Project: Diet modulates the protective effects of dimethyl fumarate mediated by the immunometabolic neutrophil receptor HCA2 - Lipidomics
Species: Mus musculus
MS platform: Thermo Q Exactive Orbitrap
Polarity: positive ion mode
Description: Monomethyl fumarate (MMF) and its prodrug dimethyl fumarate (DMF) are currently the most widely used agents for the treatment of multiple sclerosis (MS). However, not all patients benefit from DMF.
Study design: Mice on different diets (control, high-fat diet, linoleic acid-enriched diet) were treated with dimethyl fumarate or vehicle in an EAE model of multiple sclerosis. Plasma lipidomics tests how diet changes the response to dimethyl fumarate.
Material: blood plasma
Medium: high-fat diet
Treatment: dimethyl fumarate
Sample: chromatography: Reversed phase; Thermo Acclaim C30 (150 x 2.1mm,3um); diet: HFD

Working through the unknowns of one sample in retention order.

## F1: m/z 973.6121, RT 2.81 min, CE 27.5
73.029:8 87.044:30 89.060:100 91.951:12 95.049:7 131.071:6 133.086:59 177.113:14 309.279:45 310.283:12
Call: Small ions: 89.060 C4H9O2+, 87.044 C4H7O2+, 73.029 C3H5O2+. Commonly read as 89.060 (polyethylene glycol unit), though other structures fit. No formula scored well. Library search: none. The spectrum may be mixed.

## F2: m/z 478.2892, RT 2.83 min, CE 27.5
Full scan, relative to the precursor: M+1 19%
62.060:14[C2H8NO+] 81.070:6[C6H9+] 86.097:100[C5H12N+] 91.950:7 125.000:13[C2H6O4P+] 163.016:27[C5H8O4P+] 181.027:10[C5H10O5P+] 184.074:7[C5H15NO4P+] 337.274:53[C21H37O3+] 419.257:43[C21H40O6P+]
Call: Ion formula probably C23H45NO7P+. Likely class: Glycerophospholipids.

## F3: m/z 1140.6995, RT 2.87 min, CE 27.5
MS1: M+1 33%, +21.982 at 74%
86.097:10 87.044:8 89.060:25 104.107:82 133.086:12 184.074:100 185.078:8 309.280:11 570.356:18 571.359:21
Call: Small ions: 104.107 C5H14NO+, 89.060 C4H9O2+, 87.044 C4H7O2+, 86.097 C5H12N+. Commonly read as 104.107 (choline), 89.060 (polyethylene glycol unit), though other structures fit. No formula scored well. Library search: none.

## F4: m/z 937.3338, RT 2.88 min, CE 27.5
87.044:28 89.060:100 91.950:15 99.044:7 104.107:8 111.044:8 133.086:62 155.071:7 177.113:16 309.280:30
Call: Small ions: 104.107 C5H14NO+, 89.060 C4H9O2+, 87.044 C4H7O2+. Commonly read as 89.060 (polyethylene glycol unit), though other structures fit. No formula scored well. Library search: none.

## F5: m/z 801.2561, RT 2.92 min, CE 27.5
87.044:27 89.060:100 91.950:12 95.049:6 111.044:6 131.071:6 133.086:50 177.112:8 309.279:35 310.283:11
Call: Small ions: 89.060 C4H9O2+, 87.044 C4H7O2+. Commonly read as 89.060 (polyethylene glycol unit), though other structures fit. No formula scored well. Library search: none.

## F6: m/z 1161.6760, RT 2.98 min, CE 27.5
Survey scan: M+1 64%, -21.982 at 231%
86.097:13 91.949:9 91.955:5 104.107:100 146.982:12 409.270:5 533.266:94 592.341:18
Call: Small ions: 104.107 C5H14NO+, 86.097 C5H12N+. Commonly read as 104.107 (choline), though other structures fit. No formula scored well. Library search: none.

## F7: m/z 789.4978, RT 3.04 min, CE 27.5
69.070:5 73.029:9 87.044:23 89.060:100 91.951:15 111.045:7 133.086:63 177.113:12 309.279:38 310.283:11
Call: Small ions: 89.060 C4H9O2+, 87.044 C4H7O2+, 73.029 C3H5O2+, 69.070 C5H9+. Commonly read as 89.060 (polyethylene glycol unit), though other structures fit. No formula scored well. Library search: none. The spectrum may be mixed.

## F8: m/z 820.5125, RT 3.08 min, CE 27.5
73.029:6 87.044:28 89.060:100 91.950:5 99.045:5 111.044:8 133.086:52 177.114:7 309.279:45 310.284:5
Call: Small ions: 89.060 C4H9O2+, 87.044 C4H7O2+, 73.029 C3H5O2+. Commonly read as 89.060 (polyethylene glycol unit), though other structures fit. No formula scored well. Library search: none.
